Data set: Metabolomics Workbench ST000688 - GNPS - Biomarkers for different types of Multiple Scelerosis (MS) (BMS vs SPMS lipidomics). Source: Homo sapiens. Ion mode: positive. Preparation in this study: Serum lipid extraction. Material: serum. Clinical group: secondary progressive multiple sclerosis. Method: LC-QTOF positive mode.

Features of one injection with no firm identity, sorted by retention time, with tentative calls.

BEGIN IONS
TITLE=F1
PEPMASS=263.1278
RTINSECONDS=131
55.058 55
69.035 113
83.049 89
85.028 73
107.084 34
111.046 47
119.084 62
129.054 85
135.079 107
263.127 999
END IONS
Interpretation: The ion is C15H19O4+.
Peak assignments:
- 83.049 C5H7O+
- 85.028 C4H5O2+
- 107.084 C8H11+
- 119.084 C9H11+
- 129.054 C6H9O3+
- 135.079 C9H11O+
- 263.127 precursor

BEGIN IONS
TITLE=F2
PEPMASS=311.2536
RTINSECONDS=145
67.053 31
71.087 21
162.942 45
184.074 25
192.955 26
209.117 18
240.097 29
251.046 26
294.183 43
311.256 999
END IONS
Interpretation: Small ions: 71.087 C5H11+. No formula scored well. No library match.

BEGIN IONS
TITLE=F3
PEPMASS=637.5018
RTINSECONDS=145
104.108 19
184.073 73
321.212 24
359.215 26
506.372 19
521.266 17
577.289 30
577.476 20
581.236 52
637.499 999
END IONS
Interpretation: Losses from the precursor: C2H4O2 to 577.476. Small ions: 104.108 C5H14NO+. No formula scored well. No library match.

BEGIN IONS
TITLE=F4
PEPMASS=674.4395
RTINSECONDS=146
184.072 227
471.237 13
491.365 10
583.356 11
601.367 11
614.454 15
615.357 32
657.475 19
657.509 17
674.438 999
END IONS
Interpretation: A weak lead: PS O-29:3, C35H64NO9P, [M+H]+.
Peak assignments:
- 184.072 C5H15NO4P+
- 491.365 C30H52O3P+
- 674.438 precursor

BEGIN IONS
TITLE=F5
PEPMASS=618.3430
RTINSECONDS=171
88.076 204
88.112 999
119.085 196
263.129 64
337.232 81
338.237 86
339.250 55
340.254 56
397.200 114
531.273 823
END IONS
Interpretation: Small ions: 119.085 C9H11+, 88.112 C5H14N+, 88.076 C4H10NO+. No formula scored well. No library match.

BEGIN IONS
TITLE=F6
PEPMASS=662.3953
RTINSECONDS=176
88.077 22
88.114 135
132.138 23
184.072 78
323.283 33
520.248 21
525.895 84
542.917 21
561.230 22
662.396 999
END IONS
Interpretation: Small ions: 132.138 C7H18NO+. No formula scored well. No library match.

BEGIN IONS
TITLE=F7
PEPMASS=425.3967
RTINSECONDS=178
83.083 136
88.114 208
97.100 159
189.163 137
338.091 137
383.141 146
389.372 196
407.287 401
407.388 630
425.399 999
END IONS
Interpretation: Best ion formula, uncertain: C27H53O3+. A better scan would help confirm this.

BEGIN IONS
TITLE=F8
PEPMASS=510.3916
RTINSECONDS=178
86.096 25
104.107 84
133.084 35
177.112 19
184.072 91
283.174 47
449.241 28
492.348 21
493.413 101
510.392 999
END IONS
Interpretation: The ion is C26H57NO6P+. Class: Glycerophospholipids.
Peak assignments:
- 86.096 C5H12N+
- 104.107 C5H14NO+
- 184.072 C5H15NO4P+
- 510.392 precursor

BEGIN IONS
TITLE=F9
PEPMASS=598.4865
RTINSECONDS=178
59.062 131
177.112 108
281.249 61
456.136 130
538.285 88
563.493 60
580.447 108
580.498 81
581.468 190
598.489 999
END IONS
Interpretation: Best ion formula, uncertain: C31H68NO9+. A better scan would help confirm this.

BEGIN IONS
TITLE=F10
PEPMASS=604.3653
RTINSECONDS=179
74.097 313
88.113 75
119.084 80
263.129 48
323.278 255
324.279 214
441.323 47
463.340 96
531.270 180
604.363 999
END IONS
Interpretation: Small ions: 88.113 C5H14N+, 74.097 C4H12N+. No formula scored well. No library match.

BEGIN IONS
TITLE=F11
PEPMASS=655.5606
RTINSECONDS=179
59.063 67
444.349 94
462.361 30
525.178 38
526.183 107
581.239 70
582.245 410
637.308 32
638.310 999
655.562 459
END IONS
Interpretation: Best ion formula, uncertain: C38H75N2O6+. This ion alone may not settle the call. Some main peaks are unassigned, so the spectrum may be mixed.

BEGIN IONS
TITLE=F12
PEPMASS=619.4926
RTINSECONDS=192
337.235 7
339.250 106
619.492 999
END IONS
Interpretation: Best ion formula, uncertain: C36H68NaO6+. A better scan would help confirm this.

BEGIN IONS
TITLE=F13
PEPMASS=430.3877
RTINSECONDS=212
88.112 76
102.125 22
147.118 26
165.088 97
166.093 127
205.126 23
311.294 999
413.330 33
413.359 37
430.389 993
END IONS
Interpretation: Small ions: 88.112 C5H14N+. Formula candidates: C25H52NO4+ 0.38. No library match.

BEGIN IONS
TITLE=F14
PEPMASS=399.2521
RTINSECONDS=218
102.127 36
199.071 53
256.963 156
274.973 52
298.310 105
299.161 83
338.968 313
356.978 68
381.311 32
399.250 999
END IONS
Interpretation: Small ions: 102.127 C6H16N+. No formula scored well. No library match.

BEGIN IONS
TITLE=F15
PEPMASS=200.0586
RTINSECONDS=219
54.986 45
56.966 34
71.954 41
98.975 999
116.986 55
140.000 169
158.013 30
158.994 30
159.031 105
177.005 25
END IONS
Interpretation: Likely calcium adduct ion: CaC7H14NO3+.

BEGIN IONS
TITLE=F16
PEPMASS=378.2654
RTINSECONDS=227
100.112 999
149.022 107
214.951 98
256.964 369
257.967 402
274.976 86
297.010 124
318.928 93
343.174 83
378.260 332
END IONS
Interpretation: C22H36NO4+; most likely C22H35NO4 as [M+H]+. No structure assigned. Class: Benzene and substituted derivatives.
Peak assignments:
- 100.112 C6H14N+
- 149.022 C8H5O3+
- 378.260 precursor

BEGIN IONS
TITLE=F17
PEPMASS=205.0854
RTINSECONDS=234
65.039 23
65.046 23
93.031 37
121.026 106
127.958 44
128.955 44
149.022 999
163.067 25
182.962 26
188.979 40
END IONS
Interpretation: [M+H-H2O]+ of C12H14O4; probably Monobutyl phthalate, CCCCOC(=O)c1ccccc1C(=O)O or a near isomer.
Peak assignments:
- 149.022 C8H5O3+ (loss of C4H8)
Candidates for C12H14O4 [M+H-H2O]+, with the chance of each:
- Monobutyl phthalate, CCCCOC(=O)c1ccccc1C(=O)O: 0.38
- other: 0.62

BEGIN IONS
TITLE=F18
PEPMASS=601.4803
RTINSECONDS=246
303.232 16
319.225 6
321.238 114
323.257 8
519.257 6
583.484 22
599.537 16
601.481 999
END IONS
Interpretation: Best ion formula, uncertain: C36H66NaO5+.
Peak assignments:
- 303.232 C20H31O2+
- 321.238 C18H34NaO3+
- 601.481 precursor

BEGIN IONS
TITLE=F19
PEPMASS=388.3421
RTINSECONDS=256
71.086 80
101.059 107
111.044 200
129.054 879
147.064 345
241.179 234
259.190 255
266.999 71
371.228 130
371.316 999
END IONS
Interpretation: Likely Di(2-ethylhexyl) adipate, CCCCC(CC)COC(=O)CCCCC(=O)OCC(CC)CCCC (C22H42O4, [M+NH4]+). Class: Fatty Acyls.
Peak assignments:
- 71.086 C5H11+
- 101.059 C5H9O2+
- 111.044 C6H7O2+
- 129.054 C6H9O3+
- 147.064 C6H11O4+
- 259.190 C14H27O4+ (*OC(=O)CCCCC(=O)OCC(CC)CCCC)
- 371.316 C22H43O4+ (loss of NH3)
Candidates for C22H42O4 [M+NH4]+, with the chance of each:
- Di(2-ethylhexyl) adipate, CCCCC(CC)COC(=O)CCCCC(=O)OCC(CC)CCCC: 0.83
- Dioctyl adipate, CCCCCCCCOC(=O)CCCCC(=O)OCCCCCCCC: 0.07
- other: 0.10

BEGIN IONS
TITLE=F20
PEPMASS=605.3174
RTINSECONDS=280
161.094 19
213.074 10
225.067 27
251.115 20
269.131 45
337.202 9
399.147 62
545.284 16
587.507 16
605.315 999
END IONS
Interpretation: C33H51O6P2+; most likely C33H50O6P2 as [M+H]+. No structure assigned. A better scan would help confirm this.
Peak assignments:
- 225.067 C11H14O3P+
- 399.147 C19H29O5P2+
- 605.315 precursor
Candidates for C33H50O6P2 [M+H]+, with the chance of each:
- Bis (2,4-di-tert-butylphenyl) pentaerythritol diphosphite, CC(C)(C)c1ccc(OP2OCC3(CO2)COP(Oc2ccc(C(C)(C)C)cc2C(C)(C)C)OC3)c(C(C)(C)C)c1: 0.30
- CC(C)Cc1ccc(OP2OCC3(CO2)COP(Oc2ccc(C(C)(C)C)cc2C(C)(C)C)OC3)c(C(C)(C)C)c1: 0.03
- other: 0.67

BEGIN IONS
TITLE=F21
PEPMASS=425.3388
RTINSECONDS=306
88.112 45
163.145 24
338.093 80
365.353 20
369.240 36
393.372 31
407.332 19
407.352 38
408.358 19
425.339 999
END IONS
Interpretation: Small ions: 88.112 C5H14N+. No formula scored well. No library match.

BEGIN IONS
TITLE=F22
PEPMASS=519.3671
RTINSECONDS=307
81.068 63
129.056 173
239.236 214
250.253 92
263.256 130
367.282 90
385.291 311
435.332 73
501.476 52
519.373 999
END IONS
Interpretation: No formula scored well. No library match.

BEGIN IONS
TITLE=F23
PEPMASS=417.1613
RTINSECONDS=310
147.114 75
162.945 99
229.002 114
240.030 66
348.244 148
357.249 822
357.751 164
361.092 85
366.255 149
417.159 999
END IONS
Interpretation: Best ion formula, uncertain: C19H31O6P2+. Some main peaks are unassigned, so the spectrum may be mixed.

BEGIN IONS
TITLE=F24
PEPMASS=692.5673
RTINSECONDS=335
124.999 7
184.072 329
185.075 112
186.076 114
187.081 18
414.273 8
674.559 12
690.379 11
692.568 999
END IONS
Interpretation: A weak lead: SM 32:1;O2, C37H75N2O6P, [M+NH4]+. This ion alone may not settle the call.

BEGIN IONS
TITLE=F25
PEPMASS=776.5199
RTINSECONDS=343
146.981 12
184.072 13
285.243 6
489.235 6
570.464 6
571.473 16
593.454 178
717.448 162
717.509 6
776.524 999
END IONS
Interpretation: A weak lead: PC 34:4, C42H76NO8P, [M+Na]+.
Peak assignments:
- 146.981 C2H5NaO4P+
- 717.448 C39H67NaO8P+ (loss of C3H9N)
- 776.524 precursor

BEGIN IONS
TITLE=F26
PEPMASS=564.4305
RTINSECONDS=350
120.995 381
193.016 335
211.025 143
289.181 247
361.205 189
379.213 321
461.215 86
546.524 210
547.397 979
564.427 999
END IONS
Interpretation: [M+NH4]+ of C30H58O6S; a weak lead is Propanoic acid, 3,3'-sulfonylbis-, didodecyl ester, CCCCCCCCCCCCOC(=O)CCS(=O)(=O)CCC(=O)OCCCCCCCCCCCC or something close to it.
Peak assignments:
- 120.995 C3H5O3S+
- 193.016 C6H9O5S+
- 379.213 C18H35O6S+
- 547.397 C30H59O6S+ (loss of NH3)
- 564.427 precursor
Candidates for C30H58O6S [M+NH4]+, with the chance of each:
- Propanoic acid, 3,3'-sulfonylbis-, didodecyl ester, CCCCCCCCCCCCOC(=O)CCS(=O)(=O)CCC(=O)OCCCCCCCCCCCC: 0.59
- other: 0.41

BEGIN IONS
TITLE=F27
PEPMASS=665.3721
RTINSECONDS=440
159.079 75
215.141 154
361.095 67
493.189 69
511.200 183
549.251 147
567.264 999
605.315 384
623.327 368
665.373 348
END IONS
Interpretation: Formula candidates: C36H59O7P2+ 0.17. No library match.

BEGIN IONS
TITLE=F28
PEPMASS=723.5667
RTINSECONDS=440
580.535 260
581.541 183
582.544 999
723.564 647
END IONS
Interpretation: Losses from the precursor: C2H8NO4P to 582.544. Formula candidates: C38H80N2O8P+ 0.09. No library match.

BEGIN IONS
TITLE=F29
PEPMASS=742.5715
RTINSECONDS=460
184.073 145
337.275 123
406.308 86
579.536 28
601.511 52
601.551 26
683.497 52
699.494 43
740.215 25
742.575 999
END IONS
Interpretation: Best ion formula, uncertain: C42H81NO7P+.
Peak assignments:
- 184.073 C5H15NO4P+
- 337.275 C21H37O3+
- 601.551 C40H73O3+
- 683.497 C39H72O7P+ (loss of C3H9N)
- 742.575 precursor

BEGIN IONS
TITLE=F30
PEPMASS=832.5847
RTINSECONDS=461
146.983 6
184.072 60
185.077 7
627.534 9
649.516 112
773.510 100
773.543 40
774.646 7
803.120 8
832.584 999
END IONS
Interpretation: C46H84NNaO8P+; most likely C46H84NO8P as [M+Na]+. No structure assigned. Class: Glycerophospholipids.
Peak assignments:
- 146.983 C4H4O4P+
- 773.510 C43H75NaO8P+ (loss of C3H9N)
- 832.584 precursor

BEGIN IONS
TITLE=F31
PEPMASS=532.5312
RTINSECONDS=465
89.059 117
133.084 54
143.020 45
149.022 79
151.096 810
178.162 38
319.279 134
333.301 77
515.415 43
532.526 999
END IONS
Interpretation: C32H70NO4+; most likely C32H66O4 as [M+NH4]+. No structure assigned.
Peak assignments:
- 151.096 C6H15O4+
- 333.301 C19H41O4+
- 532.526 precursor
Candidates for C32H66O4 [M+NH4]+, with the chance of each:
- 2-[2-(2-hexacosoxyethoxy)ethoxy]ethanol, CCCCCCCCCCCCCCCCCCCCCCCCCCOCCOCCOCCO: 0.37
- 1-[2-[2-(2-tridecoxyethoxy)ethoxy]ethoxy]tridecane, CCCCCCCCCCCCCOCCOCCOCCOCCCCCCCCCCCCC: 0.12
- other: 0.51

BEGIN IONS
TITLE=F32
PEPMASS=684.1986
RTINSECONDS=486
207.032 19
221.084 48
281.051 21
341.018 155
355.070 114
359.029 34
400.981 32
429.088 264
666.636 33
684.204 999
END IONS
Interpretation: Reads as siloxane background ion.

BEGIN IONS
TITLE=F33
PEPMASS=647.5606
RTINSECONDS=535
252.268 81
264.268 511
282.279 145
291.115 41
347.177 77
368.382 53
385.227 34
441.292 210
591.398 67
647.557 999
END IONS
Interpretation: The ion is C39H76NaO5+. This ion alone may not settle the call.

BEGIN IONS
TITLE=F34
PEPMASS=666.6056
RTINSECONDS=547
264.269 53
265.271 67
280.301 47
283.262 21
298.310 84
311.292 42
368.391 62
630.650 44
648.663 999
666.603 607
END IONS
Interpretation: The ion is C41H80NO5+. This ion alone may not settle the call.
